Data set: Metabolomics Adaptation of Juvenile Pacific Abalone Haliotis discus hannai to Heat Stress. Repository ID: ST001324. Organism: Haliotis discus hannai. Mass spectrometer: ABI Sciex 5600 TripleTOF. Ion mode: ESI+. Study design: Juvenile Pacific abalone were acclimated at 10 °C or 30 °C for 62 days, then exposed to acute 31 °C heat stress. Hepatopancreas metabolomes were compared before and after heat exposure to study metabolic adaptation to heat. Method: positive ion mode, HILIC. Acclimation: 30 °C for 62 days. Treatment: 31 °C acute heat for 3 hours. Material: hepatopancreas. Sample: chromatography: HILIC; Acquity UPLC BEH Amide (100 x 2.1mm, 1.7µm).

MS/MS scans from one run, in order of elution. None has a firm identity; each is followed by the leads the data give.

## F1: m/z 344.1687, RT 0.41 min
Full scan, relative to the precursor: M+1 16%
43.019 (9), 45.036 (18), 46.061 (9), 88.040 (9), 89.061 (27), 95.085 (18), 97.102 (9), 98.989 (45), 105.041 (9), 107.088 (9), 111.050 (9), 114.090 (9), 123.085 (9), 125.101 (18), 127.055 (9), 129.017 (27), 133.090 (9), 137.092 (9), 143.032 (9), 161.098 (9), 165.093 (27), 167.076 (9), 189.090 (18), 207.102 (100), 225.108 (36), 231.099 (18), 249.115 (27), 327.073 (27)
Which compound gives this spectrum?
Tentative composition C16H26NO7+. This spectrum alone may not be enough to confirm it.

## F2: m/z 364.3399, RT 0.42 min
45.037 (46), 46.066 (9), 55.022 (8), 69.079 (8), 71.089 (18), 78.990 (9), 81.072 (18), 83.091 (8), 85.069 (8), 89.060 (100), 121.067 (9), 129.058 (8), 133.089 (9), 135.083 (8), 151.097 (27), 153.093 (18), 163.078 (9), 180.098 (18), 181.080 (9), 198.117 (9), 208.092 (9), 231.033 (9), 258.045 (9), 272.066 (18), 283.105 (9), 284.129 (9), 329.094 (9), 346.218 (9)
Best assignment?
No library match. No confident formula. Fragments with one fitting formula: 89.060 C4H9O2+, 81.072 C6H9+, 46.066 C2H8N+.

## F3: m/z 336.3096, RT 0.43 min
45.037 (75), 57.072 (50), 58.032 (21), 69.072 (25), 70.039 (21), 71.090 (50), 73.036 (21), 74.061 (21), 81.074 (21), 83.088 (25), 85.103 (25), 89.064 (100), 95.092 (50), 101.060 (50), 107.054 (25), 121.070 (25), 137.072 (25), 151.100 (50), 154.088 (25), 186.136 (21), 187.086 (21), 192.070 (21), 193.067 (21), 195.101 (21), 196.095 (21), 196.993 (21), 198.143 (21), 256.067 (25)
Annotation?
Tentative composition C18H42NO4+. This spectrum alone may not be enough to confirm it. Some main peaks are unassigned, so the spectrum may be mixed.

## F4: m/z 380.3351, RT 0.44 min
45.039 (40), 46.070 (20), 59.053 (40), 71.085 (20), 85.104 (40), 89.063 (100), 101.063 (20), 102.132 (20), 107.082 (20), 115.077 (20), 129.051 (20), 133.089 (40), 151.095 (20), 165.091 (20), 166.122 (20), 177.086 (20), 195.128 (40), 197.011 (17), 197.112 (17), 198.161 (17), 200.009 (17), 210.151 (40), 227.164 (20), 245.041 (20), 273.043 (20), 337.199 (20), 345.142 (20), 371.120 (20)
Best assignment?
Tentative composition C20H46NO5+. Some main peaks are unassigned, so the spectrum may be mixed.

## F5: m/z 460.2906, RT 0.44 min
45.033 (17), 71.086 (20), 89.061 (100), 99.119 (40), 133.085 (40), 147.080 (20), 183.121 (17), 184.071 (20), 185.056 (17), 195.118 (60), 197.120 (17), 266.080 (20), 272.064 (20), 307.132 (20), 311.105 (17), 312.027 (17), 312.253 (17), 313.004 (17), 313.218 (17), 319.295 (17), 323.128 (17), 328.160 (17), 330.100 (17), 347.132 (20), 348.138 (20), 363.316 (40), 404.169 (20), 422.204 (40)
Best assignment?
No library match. No confident formula. Fragments with one fitting formula: 99.119 C7H15+, 89.061 C4H9O2+, 71.086 C5H11+, 45.033 C2H5O+.

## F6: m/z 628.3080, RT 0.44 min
89.061 (27), 117.071 (9, C9H9+), 133.089 (18), 137.134 (8, C10H17+), 177.118 (18, C6H17N4S+), 221.140 (27), 327.254 (9), 341.019 (9), 415.251 (18), 446.163 (8, C18H28N3O8S+ (loss of C9H18N4)), 448.174 (100), 448.323 (9), 448.886 (8), 460.189 (8, C18H30N5O7S+ (loss of C9H16N2O)), 474.146 (8, C16H24N7O8S+ (loss of C11H22)), 479.688 (8), 482.224 (8), 485.306 (8), 489.301 (8), 495.435 (8), 498.583 (8), 499.541 (8), 509.439 (8), 541.199 (9), 565.237 (9), 583.245 (95), 583.381 (9), 601.081 (9)
What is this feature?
Tentative composition C27H46N7O8S+. This spectrum alone may not be enough to confirm it. (p = 0.59)

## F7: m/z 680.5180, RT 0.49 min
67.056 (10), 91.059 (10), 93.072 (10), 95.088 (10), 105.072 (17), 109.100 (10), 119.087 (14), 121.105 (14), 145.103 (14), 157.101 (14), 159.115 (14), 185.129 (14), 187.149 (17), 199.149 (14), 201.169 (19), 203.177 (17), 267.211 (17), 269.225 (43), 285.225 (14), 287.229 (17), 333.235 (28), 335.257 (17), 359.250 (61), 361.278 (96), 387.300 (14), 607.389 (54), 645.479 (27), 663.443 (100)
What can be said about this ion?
Tentative composition C43H70NO5+.

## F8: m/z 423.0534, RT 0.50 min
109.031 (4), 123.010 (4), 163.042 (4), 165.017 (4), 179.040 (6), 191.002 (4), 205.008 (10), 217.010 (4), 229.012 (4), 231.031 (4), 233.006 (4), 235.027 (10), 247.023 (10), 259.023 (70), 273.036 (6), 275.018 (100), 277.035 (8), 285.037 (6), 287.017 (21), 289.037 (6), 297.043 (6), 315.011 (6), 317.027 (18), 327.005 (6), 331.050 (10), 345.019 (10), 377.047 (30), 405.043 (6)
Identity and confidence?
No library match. Tentative formulas, best first: C14H19N2O9S2+ (97% of fragment height). Neutral losses: C6H8O6 to 247.023.

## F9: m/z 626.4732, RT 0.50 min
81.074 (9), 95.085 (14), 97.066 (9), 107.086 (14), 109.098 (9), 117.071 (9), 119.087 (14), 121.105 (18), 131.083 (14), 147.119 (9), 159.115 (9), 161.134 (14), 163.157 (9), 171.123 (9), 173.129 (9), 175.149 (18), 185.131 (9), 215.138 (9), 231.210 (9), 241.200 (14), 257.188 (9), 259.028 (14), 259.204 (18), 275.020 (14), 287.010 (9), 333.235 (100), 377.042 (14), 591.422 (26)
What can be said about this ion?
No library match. No confident formula. Fragments with one fitting formula: 163.157 C6H19N4O+, 119.087 C9H11+, 117.071 C9H9+, 107.086 C8H11+.

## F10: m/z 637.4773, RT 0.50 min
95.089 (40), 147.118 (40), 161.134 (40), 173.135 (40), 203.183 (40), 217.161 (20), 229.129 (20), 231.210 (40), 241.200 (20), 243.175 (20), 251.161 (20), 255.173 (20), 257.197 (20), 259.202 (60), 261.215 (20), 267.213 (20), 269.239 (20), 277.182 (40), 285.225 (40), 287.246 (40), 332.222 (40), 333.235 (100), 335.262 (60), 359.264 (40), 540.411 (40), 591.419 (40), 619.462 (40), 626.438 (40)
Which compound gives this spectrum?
Composition C41H65O5+; not identified further. Another ion of the same compound would help confirm this.

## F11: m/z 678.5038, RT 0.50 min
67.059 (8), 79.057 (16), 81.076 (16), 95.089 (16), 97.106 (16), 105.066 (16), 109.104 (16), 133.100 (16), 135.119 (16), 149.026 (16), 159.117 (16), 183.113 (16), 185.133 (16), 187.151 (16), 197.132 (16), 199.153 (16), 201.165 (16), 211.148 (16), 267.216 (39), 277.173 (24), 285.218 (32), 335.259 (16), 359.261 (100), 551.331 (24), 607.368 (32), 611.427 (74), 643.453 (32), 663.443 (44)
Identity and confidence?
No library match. No confident formula. Fragments with one fitting formula: 135.119 C10H15+.

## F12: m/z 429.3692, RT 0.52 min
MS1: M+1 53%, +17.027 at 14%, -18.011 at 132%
57.071 (17, C4H9+), 69.071 (6, C5H9+), 71.090 (11), 73.047 (11), 81.067 (6), 83.092 (6), 85.108 (6), 95.088 (11, C7H11+), 97.070 (6), 98.071 (6), 109.063 (6), 112.098 (6), 149.024 (17), 163.114 (17, C11H15O+), 165.092 (100, C10H13O2+), 175.113 (11, C12H15O+), 177.088 (17), 191.111 (17), 205.122 (11, C13H17O2+), 209.031 (11), 215.140 (11), 219.143 (11), 233.145 (11), 247.171 (17, C16H23O2+ (loss of C13H26)), 341.013 (17), 393.326 (11), 401.343 (17, C27H45O2+ (loss of C2H4)), 429.368 (39)
Identity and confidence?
Tentative composition C29H49O2+. (p = 0.83)

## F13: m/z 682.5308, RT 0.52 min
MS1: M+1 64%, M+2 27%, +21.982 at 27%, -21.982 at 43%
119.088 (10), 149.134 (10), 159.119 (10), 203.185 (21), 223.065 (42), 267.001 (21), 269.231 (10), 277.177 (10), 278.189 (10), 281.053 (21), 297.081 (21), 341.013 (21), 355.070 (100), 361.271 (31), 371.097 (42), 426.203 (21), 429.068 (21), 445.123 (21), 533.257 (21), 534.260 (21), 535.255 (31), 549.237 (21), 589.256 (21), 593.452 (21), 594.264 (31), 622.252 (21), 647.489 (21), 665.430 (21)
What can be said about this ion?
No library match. No confident formula. Fragments with one fitting formula: 159.119 C12H15+, 149.134 C11H17+.

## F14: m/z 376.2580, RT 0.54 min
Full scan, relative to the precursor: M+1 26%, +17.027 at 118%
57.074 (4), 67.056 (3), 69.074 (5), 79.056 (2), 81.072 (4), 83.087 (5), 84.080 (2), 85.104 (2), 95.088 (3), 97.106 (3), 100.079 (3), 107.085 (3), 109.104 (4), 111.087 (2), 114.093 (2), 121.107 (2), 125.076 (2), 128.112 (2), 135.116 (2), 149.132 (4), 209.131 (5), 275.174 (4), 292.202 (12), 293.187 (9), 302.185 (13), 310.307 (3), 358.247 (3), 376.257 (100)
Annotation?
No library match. No confident formula. Fragments with one fitting formula: 84.080 C5H10N+, 83.087 C6H11+, 81.072 C6H9+, 79.056 C6H7+.

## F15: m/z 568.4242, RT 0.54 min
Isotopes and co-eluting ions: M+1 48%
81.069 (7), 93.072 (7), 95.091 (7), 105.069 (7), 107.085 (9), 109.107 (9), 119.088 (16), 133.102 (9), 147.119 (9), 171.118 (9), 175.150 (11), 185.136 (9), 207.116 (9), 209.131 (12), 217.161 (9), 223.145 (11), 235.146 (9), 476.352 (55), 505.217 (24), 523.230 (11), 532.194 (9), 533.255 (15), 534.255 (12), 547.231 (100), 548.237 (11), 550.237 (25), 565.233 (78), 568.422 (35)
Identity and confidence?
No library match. No confident formula. Fragments with one fitting formula: 93.072 C7H9+.

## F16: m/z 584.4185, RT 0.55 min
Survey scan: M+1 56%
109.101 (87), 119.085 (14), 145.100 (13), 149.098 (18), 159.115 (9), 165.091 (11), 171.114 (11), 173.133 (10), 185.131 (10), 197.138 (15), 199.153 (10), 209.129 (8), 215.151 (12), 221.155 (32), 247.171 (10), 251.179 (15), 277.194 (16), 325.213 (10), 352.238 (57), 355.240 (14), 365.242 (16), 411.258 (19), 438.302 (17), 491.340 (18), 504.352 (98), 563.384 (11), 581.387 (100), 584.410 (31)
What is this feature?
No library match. No confident formula.

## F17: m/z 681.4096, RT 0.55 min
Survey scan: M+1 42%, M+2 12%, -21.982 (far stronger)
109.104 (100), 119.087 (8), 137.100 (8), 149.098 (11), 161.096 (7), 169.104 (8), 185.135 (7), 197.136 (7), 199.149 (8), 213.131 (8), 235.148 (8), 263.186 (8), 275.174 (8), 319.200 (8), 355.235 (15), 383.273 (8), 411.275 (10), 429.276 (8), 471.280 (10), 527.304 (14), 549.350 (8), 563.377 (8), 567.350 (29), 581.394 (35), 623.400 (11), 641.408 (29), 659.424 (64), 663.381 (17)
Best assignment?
Composition C42H58NaO6+; not identified further. Another ion of the same compound would help confirm this.

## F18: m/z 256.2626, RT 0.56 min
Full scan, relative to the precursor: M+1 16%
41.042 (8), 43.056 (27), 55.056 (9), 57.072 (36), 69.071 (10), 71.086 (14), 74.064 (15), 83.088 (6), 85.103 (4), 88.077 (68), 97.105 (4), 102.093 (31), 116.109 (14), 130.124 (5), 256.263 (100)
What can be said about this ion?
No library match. No confident formula. Fragments with one fitting formula: 85.103 C6H13+, 71.086 C5H11+, 69.071 C5H9+, 55.056 C4H7+.

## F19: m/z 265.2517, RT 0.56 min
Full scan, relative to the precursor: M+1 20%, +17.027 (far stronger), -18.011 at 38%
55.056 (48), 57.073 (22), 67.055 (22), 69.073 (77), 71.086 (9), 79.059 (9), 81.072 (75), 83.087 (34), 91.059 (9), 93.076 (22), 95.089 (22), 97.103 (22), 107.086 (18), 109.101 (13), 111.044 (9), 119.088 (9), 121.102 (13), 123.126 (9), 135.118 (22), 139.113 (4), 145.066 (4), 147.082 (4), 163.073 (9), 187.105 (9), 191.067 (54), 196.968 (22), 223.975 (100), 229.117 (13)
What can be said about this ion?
Composition C18H33O+; not identified further. Some main peaks are unassigned, so the spectrum may be mixed.
